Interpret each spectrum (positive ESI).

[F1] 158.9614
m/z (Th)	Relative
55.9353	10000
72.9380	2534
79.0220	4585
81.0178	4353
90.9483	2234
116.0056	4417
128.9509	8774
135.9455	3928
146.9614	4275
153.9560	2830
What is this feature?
Likely inorganic or metal-containing ion. Confidence 0.80. RT = 2.1 min

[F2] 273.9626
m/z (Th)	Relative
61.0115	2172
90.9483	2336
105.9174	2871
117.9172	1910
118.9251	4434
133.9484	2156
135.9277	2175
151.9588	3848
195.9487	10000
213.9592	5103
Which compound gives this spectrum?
Likely inorganic or metal-containing ion. Confidence 0.80. RT = 2.2 min

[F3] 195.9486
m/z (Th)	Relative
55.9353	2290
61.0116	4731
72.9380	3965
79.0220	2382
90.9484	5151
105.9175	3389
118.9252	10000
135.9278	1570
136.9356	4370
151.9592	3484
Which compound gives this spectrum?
Likely inorganic or metal-containing ion. Confidence 0.80. RT = 2.2 min

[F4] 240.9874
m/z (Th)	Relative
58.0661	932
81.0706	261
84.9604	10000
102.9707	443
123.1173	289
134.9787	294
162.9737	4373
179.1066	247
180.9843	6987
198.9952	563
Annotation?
Likely inorganic or metal-containing ion. Confidence 0.80. RT = 2.2 min

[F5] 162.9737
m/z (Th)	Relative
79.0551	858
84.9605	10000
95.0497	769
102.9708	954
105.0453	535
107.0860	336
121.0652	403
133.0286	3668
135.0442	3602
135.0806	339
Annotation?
Probably not a sample metabolite as such: calcium adduct ion, CaC3H7O3S+. Confidence 0.60. RT = 2.2 min

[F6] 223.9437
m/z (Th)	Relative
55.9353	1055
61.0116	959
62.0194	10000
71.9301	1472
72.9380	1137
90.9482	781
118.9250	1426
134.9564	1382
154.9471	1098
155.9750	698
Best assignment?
Likely inorganic or metal-containing ion. Confidence 0.80. RT = 2.2 min

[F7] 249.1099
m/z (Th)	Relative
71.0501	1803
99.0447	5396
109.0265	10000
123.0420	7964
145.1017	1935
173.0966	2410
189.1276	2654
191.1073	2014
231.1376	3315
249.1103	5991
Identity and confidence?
Ion formula probably C12H18NaO4+. This scan alone may not settle the call. Confidence 0.64. RT = 2.2 min.
Fragment ions: 249.1103 C12H18NaO4+ precursor | 191.1073 C12H15O2+ loss of H3NaO2 | 173.0966 C12H13O+ loss of H5NaO3 | 145.1017 C11H13+ loss of CH5NaO4 | 123.0420 C5H8NaO2+ loss of C7H10O2 | 109.0265 C4H6NaO2+ loss of C8H12O2 | 99.0447 C5H7O2+ loss of C7H11NaO2 | 71.0501 C4H7O+ loss of C8H11NaO3

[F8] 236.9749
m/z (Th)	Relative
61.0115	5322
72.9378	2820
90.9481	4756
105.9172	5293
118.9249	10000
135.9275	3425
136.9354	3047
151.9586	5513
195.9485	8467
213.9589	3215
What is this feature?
Likely inorganic or metal-containing ion. Confidence 0.80. RT = 2.2 min

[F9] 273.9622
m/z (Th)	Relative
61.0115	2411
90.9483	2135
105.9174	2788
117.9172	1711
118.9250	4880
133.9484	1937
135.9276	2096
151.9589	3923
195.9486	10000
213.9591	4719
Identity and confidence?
Likely inorganic or metal-containing ion. Confidence 0.80. RT = 2.2 min

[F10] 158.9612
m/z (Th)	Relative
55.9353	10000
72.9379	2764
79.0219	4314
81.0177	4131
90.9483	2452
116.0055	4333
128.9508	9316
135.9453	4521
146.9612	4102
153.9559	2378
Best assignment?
Likely inorganic or metal-containing ion. Confidence 0.80. RT = 2.2 min

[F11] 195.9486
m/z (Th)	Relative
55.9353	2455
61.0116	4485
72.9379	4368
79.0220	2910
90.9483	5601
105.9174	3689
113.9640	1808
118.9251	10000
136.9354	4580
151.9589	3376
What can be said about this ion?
Likely inorganic or metal-containing ion. Confidence 0.80. RT = 2.2 min

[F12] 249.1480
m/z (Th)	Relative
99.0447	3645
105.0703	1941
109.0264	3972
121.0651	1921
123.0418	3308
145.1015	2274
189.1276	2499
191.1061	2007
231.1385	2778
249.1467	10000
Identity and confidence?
Neutral losses: H2O to 231.1385, C2H4O2 to 189.1276. Fragments with one fitting formula: 145.1015 C11H13+, 105.0703 C8H9+, 99.0447 C5H7O2+. Formula: undetermined. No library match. RT = 2.2 min

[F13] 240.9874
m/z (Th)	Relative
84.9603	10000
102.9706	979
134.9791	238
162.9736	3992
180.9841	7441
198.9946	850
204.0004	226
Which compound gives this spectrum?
Likely inorganic or metal-containing ion. Confidence 0.80. RT = 2.2 min

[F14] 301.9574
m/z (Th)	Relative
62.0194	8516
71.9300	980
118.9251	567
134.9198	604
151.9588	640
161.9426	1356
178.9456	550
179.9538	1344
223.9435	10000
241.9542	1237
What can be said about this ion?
Likely inorganic or metal-containing ion. Confidence 0.80. RT = 2.2 min

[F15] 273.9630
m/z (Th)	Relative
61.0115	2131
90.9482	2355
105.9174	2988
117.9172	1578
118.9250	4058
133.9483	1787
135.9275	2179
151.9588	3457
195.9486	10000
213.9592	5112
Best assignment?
Likely inorganic or metal-containing ion. Confidence 0.80. RT = 2.2 min

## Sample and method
Sample origin: Malleastrum horokoke
MS platform: Q Exactive
Material: leaves
Extract: ethyl acetate (100%)
Method: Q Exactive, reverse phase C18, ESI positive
Dataset: sdiv ecometabolomics toydataset
Keywords: ecometabolomics
